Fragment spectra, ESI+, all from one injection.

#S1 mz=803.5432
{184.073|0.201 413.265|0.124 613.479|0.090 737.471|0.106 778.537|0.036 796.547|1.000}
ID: Ion formula probably C48H76NaO8+. Much of the strong signal is not assigned to this ion. RT = 4.1 min

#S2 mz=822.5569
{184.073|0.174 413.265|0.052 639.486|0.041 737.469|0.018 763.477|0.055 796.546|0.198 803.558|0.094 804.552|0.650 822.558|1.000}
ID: Tentatively the lipid PC 38:6;O (C46H80NO9P, [M+H]+). RT = 4.1 min.
Assigned peaks: 822.558: C46H81NO9P+ (precursor) | 804.552: C46H79NO8P+ | 796.546: C44H79NO9P+ | 639.486: C41H68O3P+ | 184.073: C5H15NO4P+

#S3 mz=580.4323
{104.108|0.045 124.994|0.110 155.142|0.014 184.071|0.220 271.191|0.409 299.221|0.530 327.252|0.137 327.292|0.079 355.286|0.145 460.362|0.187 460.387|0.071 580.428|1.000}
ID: Ion formula probably C30H63NO7P+. RT = 4.4 min.
Assigned peaks: 580.428: C30H63NO7P+ (precursor) | 355.286: C21H39O4+ | 327.252: C19H35O4+ | 299.221: C17H31O4+ | 271.191: C15H27O4+

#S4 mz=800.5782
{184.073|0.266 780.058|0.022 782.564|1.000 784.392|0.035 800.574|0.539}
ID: Tentatively the lipid PC 36:3;O (C44H82NO9P, [M+H]+). RT = 4.6 min.
Assigned peaks: 800.574: C44H83NO9P+ (precursor) | 782.564: C44H81NO8P+ | 184.073: C5H15NO4P+

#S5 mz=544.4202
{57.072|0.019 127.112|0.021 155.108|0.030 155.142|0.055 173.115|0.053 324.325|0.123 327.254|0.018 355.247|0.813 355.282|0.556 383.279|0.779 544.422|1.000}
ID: Ion formula probably C30H58NO7+. RT = 4.1 min.
Assigned peaks: 544.422: C30H58NO7+ (precursor) | 383.279: C22H39O5+ | 355.282: C21H39O4+ | 355.247: C20H35O5+ | 324.325: C21H42NO+ | 155.142: C10H19O+

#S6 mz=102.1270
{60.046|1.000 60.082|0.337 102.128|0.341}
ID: Ion formula probably C6H16N+. Much of the strong signal is not assigned to this ion. RT = 4.4 min

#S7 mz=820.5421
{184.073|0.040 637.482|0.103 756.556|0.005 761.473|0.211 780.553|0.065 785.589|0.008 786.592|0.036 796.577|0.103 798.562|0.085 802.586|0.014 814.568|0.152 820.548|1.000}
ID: Probably PC 36:4;O, C44H80NO9P, as [M+Na]+. RT = 5.0 min.
Assigned peaks: 820.548: C44H80NNaO9P+ (precursor) | 761.473: C41H71NaO9P+

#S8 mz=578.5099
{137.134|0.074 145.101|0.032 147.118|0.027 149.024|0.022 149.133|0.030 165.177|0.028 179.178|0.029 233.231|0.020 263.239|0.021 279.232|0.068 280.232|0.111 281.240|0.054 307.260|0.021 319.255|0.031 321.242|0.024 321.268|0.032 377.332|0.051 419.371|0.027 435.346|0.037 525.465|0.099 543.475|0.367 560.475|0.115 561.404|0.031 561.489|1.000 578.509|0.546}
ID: C36H68NO4+; most likely C36H64O4 as [M+NH4]+. No structure assigned. RT = 4.2 min.
Chance of each structure for C36H64O4 [M+NH4]+: CCCCCCC1C=CC(CCCCCCCC(=O)O)C(C=CCCCCCCCC(=O)O)C1CCCCCC 30% | CCCCCC=CCC1C(CCCCCC)C=CC(CCCCCCCC(=O)O)C1CCCCCCCC(=O)O 13% | CCCCCC1C=CC(CCCCCCCCC(=O)O)C(C=CCCCCCCCCC(=O)O)C1CCCCC 9% | not listed 48%
Assigned peaks: 578.509: C36H68NO4+ (precursor) | 561.489: C36H65O4+ | 543.475: C36H63O3+ | 525.465: C36H61O2+ | 279.232: C18H31O2+

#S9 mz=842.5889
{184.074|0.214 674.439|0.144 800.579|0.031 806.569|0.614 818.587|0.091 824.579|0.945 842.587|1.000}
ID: Precursor loses H2O to 824.579, 2 H2O to 806.569. RT = 4.2 min

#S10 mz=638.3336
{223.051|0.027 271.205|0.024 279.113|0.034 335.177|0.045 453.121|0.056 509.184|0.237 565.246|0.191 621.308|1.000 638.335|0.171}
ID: Ion formula probably C33H54NO7P2+. RT = 4.7 min.
Chance of each structure for C33H50O7P2 [M+NH4]+: CC(C)(C)c1ccc(OP2OCC3(CO2)COP(=O)(Oc2ccc(C(C)(C)C)cc2C(C)(C)C)OC3)c(C(C)(C)C)c1 39% | not listed 61%
Assigned peaks: 638.335: C33H54NO7P2+ (precursor) | 621.308: C33H51O7P2+ | 565.246: C29H43O7P2+ | 509.184: C25H35O7P2+ | 453.121: C21H27O7P2+

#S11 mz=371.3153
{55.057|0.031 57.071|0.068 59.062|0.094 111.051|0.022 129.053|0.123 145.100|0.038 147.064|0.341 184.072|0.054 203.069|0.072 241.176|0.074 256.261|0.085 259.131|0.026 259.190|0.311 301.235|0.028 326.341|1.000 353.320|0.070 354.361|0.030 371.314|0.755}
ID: C22H43O4+; most likely C22H42O4 as [M+H]+. No structure assigned. RT = 4.3 min

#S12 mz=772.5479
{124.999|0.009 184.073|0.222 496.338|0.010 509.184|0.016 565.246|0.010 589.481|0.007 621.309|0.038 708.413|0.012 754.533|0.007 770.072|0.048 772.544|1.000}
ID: Probably PC 34:3;O, C42H78NO9P, as [M+H]+. RT = 4.7 min.
Assigned peaks: 772.544: C42H79NO9P+ (precursor) | 496.338: C24H51NO7P+ | 184.073: C5H15NO4P+

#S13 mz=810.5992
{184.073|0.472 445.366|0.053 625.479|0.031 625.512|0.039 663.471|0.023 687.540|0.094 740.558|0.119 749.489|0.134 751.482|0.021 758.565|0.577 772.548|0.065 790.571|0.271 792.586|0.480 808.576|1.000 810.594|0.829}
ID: Ion formula C46H85NO8P+; adduct and structure open. RT = 5.1 min.
Assigned peaks: 810.594: C46H85NO8P+ (precursor) | 792.586: C46H83NO7P+ | 758.565: C42H81NO8P+ | 740.558: C42H79NO7P+ | 445.366: C29H49O3+ | 184.073: C5H15NO4P+

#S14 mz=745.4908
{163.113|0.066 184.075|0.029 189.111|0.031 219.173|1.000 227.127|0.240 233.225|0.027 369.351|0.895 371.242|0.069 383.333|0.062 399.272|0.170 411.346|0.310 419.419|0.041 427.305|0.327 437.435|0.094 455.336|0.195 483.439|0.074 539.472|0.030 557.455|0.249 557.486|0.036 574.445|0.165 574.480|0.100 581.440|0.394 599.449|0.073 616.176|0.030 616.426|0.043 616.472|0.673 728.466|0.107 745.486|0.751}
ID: [M+NH4]+ of C44H61N3O6; best candidate, uncertain: CC(C)(C)c1cc(Cn2c(=O)n(Cc3cc(C(C)(C)C)c(O)c(C(C)(C)C)c3)c(=O)n(Cc3cc(C(C)(C)C)c(O)c(C(C)(C)C)c3)c2=O)ccc1O. Likely class: Benzene and substituted derivatives. This scan alone may not settle the call. RT = 4.3 min.
Chance of each structure for C44H61N3O6 [M+NH4]+: CC(C)(C)c1cc(Cn2c(=O)n(Cc3cc(C(C)(C)C)c(O)c(C(C)(C)C)c3)c(=O)n(Cc3cc(C(C)(C)C)c(O)c(C(C)(C)C)c3)c2=O)ccc1O 57% | not listed 43%
Assigned peaks: 745.486: C44H65N4O6+ (precursor) | 728.466: C44H62N3O6+ | 616.472: C41H62NO3+ | 616.426: C42H54N3O+ | 599.449: C35H59N4O4+ | 581.440: C35H57N4O3+ | 574.445: C35H60NO5+ | 437.435: C29H57O2+ | 369.351: C27H45+ | 227.127: C12H19O4+

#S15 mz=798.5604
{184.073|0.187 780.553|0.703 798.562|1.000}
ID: Tentatively the lipid PC 36:4;O (C44H80NO9P, [M+H]+). This scan alone may not settle the call. RT = 5.0 min.
Assigned peaks: 798.562: C44H81NO9P+ (precursor) | 780.553: C44H79NO8P+ | 184.073: C5H15NO4P+

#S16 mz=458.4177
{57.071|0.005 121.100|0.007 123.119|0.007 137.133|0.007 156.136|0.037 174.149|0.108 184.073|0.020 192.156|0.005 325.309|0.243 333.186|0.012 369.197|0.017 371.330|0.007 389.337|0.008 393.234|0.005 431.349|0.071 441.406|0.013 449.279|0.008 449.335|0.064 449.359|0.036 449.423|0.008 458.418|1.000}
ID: C27H56NO4+; most likely C27H55NO4 as [M+H]+. No structure assigned. This scan alone may not settle the call. RT = 5.0 min.
Assigned peaks: 458.418: C27H56NO4+ (precursor) | 325.309: C21H41O2+ | 174.149: C9H20NO2+

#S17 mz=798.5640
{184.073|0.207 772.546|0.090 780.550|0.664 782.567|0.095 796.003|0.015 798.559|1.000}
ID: Ion formula probably C44H81NO9P+. This scan alone may not settle the call. RT = 4.7 min.
Assigned peaks: 798.559: C44H81NO9P+ (precursor) | 780.550: C44H79NO8P+ | 772.546: C42H79NO9P+ | 184.073: C5H15NO4P+

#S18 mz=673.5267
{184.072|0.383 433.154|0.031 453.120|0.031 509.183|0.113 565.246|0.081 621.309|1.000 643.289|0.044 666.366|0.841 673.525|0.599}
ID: Ion formula probably C37H74N2O6P+. Much of the strong signal is not assigned to this ion. RT = 4.8 min

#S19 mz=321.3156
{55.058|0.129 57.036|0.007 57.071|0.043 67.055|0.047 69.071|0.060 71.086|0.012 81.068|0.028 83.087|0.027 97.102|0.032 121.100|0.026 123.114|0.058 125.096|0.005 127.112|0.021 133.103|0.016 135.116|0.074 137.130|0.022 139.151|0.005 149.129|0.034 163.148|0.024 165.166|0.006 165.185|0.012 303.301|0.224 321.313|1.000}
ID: Fragments with one fitting formula: 163.148 C12H19+, 127.112 C8H15O+, 121.100 C9H13+, 97.102 C7H13+, 71.086 C5H11+, 67.055 C5H7+, 57.071 C4H9+. RT = 4.5 min

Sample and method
Species: Homo sapiens
Material: plasma
Title: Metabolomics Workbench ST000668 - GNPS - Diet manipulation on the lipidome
